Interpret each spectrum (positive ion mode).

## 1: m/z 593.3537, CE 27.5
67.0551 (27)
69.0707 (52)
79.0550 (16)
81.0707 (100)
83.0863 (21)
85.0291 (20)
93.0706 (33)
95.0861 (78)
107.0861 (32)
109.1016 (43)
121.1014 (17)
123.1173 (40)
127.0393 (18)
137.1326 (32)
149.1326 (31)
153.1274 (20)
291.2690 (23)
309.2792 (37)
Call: Assigned ions: 109.1016 C8H13+, 95.0861 C7H11+, 81.0707 C6H9+, 69.0707 C5H9+. Likely formula C29H52O12 ([M+H]+, ion C29H53O12+). Estimated probability 0.78.

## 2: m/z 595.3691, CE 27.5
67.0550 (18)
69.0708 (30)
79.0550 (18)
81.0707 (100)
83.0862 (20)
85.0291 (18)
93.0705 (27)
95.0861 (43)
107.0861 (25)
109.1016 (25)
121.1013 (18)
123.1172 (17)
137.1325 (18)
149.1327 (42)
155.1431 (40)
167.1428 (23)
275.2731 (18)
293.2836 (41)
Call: Assigned ions: 155.1431 C10H19O+, 149.1327 C11H17+, 95.0861 C7H11+, 81.0707 C6H9+. Likely formula C29H54O12 ([M+H]+, ion C29H55O12+). Estimated probability 0.79.

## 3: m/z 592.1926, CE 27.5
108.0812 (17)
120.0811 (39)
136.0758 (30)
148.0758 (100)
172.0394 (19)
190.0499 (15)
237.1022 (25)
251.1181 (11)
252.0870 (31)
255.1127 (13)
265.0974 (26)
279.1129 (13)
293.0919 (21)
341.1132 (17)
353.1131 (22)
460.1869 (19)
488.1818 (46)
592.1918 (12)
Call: Low-mass fragments fit 148.0758 C9H10NO+, 136.0758 C8H10NO+, 120.0811 C8H10N+, 108.0812 C7H10N+. Formula candidates: C30H30N3O10+ (score 0.25, explains 96%).

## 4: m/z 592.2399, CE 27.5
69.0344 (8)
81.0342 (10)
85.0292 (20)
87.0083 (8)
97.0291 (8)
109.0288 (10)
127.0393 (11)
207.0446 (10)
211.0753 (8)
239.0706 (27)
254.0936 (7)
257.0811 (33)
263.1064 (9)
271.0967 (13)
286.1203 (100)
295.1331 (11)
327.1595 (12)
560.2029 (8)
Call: Low-mass fragments fit 127.0393 C6H7O3+, 109.0288 C6H5O2+, 97.0291 C5H5O2+, 87.0083 C3H3O3+.

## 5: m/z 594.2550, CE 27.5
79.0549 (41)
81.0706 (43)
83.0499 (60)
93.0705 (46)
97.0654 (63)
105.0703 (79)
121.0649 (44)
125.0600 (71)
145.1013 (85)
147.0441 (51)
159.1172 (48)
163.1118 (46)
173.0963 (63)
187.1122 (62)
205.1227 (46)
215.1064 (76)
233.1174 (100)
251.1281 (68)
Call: Fragments: 233.1174 C14H17O3+, 145.1013 C11H13+. Best ion formula, uncertain: C29H40NO12+. Estimated probability 0.83.

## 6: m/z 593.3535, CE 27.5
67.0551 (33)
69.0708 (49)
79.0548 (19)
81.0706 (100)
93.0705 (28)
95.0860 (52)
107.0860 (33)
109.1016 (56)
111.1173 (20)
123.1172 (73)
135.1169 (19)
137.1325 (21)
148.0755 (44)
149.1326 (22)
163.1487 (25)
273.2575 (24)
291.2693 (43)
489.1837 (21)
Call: Low-mass fragments fit 163.1487 C12H19+, 149.1326 C11H17+, 137.1325 C10H17+, 123.1172 C9H15+, 109.1016 C8H13+, 107.0860 C8H11+, 95.0860 C7H11+, 93.0705 C7H9+.

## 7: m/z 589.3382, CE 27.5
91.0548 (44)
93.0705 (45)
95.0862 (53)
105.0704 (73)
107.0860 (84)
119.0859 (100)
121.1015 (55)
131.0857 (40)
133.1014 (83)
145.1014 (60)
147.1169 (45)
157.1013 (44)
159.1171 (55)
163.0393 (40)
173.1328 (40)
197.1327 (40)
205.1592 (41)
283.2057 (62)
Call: Fragments: 119.0859 C9H11+, 107.0860 C8H11+. Likely formula C33H48O9 ([M+H]+, ion C33H49O9+). Estimated probability 0.76.

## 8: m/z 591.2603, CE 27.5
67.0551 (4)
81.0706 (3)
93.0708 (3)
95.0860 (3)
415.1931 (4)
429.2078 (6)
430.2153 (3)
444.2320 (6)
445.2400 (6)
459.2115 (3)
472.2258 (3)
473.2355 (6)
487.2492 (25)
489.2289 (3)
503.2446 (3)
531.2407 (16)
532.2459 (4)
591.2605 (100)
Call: Precursor loses C2H4O2 to 531.2407, C6H10O5 to 429.2078. Peaks explained: 531.2407 C33H31N4O3+, 473.2355 C31H29N4O+, 445.2400 C30H29N4+. Best ion formula, uncertain: C35H35N4O5+. Estimated probability 0.56.
Ranked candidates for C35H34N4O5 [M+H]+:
  0.07 C=CC1=C(C)C2=NC1=CC1=NC(=Cc3[nH]c(c(=C(O)CC(=O)OC)c3C)=CC3=NC(=C2)C(C)=C3CCC(=O)O)C(C=C)=C1C
  0.05 C=Cc1c(C)c2cc3nc(c4c5nc(cc6[nH]c(cc1[nH]2)c(C)c6CC)C(C)=C5C(=O)OC(=O)C4)C1(CC1CC(=O)O)C3C
  0.88 other

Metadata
Study organism: Perilla frutescens
Acquired on: Q Exactive
Project: Reference metabolome of Perilla frutescens, several tissues, redundant spectra removed
